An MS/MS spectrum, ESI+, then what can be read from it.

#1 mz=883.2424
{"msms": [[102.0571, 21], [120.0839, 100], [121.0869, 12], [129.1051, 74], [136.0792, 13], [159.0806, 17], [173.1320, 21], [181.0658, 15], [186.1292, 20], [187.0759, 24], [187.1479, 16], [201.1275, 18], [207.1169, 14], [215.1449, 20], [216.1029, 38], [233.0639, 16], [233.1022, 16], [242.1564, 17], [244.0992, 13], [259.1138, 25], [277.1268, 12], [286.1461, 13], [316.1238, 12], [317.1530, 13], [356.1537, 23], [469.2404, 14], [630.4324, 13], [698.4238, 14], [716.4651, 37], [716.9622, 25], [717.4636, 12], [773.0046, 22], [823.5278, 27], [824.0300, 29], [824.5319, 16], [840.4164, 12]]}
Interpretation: Low-mass fragments fit 173.1320 C13H17+. Elutes at 6.6 min.

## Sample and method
Species: Homo sapiens
Instrument: maXis
Study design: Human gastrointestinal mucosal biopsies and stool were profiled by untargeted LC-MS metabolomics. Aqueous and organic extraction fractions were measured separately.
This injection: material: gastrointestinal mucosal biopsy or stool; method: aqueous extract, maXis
Project: Human dataset
